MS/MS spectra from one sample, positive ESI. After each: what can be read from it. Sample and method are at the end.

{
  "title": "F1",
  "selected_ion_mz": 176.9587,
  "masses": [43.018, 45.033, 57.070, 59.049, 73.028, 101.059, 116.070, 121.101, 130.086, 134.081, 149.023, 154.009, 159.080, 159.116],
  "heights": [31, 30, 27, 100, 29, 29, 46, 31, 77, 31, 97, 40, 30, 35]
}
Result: No confident match or formula. Retention time: 26.3 min.

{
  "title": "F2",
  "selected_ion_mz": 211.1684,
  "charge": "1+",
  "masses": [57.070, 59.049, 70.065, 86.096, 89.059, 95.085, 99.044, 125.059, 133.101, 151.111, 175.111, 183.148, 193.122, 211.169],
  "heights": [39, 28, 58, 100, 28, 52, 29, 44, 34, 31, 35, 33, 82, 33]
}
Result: Low-mass fragments fit 151.111 C10H15O+, 125.059 C7H9O2+, 99.044 C5H7O2+, 95.085 C7H11+, 89.059 C4H9O2+, 59.049 C3H7O+, 57.070 C4H9+. Often a marker: 89.059 (polyethylene glycol unit); isomers are possible. Retention time: 26.3 min.

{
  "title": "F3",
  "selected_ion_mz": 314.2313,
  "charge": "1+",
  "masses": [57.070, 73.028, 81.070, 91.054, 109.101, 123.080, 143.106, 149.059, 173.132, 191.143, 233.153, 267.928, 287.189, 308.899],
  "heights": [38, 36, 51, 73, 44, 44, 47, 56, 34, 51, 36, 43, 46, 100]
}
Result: Composition C17H32NO4+; not identified further. Confidence 0.91. Retention time: 26.4 min.
Annotated peaks: 57.070 = C4H9+ | 73.028 = C3H5O2+ | 81.070 = C6H9+ | 91.054 = C7H7+ | 109.101 = C8H13+ | 123.080 = C8H11O+ | 143.106 = C8H15O2+ | 149.059 = C9H9O2+ | 233.153 = C15H21O2+

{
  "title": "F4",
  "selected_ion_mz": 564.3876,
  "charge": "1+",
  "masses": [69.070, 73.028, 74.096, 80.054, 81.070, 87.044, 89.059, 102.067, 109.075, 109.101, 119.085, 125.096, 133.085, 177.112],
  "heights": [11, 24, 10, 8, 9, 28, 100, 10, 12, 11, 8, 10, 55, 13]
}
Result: Ranked ion formulas (unconfirmed): C32H54NO7+ (score 0.85, explains 88%). If C32H54NO7+: peaks explained: 125.096 C8H13O+, 119.085 C9H11+, 109.101 C8H13+, 87.044 C4H7O2+, 81.070 C6H9+, 73.028 C3H5O2+, 69.070 C5H9+. Retention time: 26.4 min.

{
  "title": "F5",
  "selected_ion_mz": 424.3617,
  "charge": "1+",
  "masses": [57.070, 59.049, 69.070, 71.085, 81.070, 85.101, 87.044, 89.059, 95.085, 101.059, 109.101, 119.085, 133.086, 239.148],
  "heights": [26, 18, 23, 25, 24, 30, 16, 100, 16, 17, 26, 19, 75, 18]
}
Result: Tentatively Laureth-5, CCCCCCCCCCCCOCCOCCOCCOCCOCCO or a related isomer (C22H46O6, [M+NH4]+). Confidence 0.54. Retention time: 26.4 min.
Ranked candidates for C22H46O6 [M+NH4]+: Laureth-5, CCCCCCCCCCCCOCCOCCOCCOCCOCCO, p=0.54 | other, p=0.46
Annotated peaks: 57.070 = C4H9+ | 59.049 = C3H7O+ | 69.070 = C5H9+ | 71.085 = C5H11+ | 81.070 = C6H9+ | 85.101 = C6H13+ | 87.044 = C4H7O2+ | 95.085 = C7H11+ | 101.059 = C5H9O2+ | 109.101 = C8H13+ | 119.085 = C9H11+ | 239.148 = C10H23O6+

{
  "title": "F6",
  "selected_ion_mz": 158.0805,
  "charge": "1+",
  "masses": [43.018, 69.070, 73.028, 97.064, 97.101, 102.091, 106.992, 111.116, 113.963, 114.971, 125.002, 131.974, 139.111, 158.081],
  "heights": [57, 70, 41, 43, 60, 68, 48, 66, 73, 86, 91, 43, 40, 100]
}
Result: Tentative composition C7H12NO3+. This spectrum alone may not be enough to confirm it. Retention time: 26.4 min.

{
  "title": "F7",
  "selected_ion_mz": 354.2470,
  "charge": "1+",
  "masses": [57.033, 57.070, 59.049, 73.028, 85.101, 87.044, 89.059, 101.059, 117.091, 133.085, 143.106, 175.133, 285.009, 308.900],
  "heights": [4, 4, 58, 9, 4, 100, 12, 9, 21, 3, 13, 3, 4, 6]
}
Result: C16H36NO7+; most likely C16H32O7 as [M+NH4]+. No structure assigned. Confidence 0.70. Retention time: 26.4 min.
Annotated peaks: 59.049 = C3H7O+ | 73.028 = C3H5O2+ | 87.044 = C4H7O2+ | 89.059 = C4H9O2+ | 101.059 = C5H9O2+ | 117.091 = C6H13O2+ | 143.106 = C8H15O2+

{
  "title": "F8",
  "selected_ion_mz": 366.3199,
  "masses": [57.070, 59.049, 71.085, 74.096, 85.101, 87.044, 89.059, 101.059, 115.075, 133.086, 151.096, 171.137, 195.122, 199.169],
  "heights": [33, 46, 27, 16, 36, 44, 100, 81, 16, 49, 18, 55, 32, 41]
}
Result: Tentatively 2-[2-[2-(2-undecoxyethoxy)ethoxy]ethoxy]ethanol, CCCCCCCCCCCOCCOCCOCCOCCO or a related isomer (C19H40O5, [M+NH4]+). Likely class: Organooxygen compounds. Confidence 0.52. Retention time: 26.5 min.
Ranked candidates for C19H40O5 [M+NH4]+: 2-[2-[2-(2-undecoxyethoxy)ethoxy]ethoxy]ethanol, CCCCCCCCCCCOCCOCCOCCOCCO, p=0.14 | other, p=0.86
Annotated peaks: 57.070 = C4H9+ | 59.049 = C3H7O+ | 71.085 = C5H11+ | 85.101 = C6H13+ | 87.044 = C4H7O2+ | 101.059 = C5H9O2+ | 115.075 = C6H11O2+ | 151.096 = C6H15O4+ | 171.137 = C10H19O2+ | 195.122 = C8H19O5+ | 199.169 = C12H23O2+

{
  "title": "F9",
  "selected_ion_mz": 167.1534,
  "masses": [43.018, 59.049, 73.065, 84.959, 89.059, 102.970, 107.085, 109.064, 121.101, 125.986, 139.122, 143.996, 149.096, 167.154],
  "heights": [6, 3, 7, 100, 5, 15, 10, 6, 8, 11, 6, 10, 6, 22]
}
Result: Tentative composition C10H19N2+. This spectrum alone may not be enough to confirm it. Some main peaks are unassigned, so the spectrum may be mixed. Retention time: 26.5 min.

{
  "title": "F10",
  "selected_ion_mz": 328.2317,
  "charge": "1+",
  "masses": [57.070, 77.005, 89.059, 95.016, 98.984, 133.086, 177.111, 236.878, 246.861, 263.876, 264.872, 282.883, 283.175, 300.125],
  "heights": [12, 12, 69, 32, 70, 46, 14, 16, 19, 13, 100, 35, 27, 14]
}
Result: Tentative composition C14H34NO7+. Some main peaks are unassigned, so the spectrum may be mixed. Retention time: 26.5 min.

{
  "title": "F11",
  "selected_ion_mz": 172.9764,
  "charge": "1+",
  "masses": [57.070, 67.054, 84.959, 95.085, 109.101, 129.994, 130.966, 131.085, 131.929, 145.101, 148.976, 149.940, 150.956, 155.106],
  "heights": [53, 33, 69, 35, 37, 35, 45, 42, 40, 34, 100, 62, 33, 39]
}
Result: Precursor loses C2H2O to 130.966. Retention time: 26.5 min.

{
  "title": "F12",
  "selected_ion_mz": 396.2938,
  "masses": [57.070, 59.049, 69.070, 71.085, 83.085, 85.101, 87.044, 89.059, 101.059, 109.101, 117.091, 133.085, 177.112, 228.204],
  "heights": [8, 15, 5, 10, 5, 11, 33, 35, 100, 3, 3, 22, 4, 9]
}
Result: C19H42NO7+; most likely C19H38O7 as [M+NH4]+. No structure assigned. Confidence 0.83. Retention time: 26.5 min.
Annotated peaks: 57.070 = C4H9+ | 59.049 = C3H7O+ | 69.070 = C5H9+ | 71.085 = C5H11+ | 83.085 = C6H11+ | 85.101 = C6H13+ | 87.044 = C4H7O2+ | 89.059 = C4H9O2+ | 101.059 = C5H9O2+ | 133.085 = C6H13O3+

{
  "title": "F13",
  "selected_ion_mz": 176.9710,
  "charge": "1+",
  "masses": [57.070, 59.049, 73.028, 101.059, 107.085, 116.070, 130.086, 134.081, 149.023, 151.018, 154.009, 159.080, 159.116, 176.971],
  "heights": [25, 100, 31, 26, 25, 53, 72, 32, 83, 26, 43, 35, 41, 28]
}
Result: Unassigned. Retention time: 26.5 min.

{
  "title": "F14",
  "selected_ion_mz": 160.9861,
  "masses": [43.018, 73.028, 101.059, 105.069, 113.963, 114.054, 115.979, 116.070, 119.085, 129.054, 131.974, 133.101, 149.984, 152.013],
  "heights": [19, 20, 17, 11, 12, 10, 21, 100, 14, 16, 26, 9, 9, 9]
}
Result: No confident match or formula. Retention time: 26.6 min.

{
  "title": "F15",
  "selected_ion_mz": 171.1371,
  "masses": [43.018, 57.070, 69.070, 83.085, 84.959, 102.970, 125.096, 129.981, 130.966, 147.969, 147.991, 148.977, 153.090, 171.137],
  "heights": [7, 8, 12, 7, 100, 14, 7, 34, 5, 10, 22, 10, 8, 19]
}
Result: C10H19O2+; most likely C10H18O2 as [M+H]+. No structure assigned. Some main peaks are unassigned, so the spectrum may be mixed. Retention time: 26.6 min.

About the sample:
Source: Archangium primigenium
MS platform: Orbitrap Fusion
Method: Orbitrap Fusion
Project: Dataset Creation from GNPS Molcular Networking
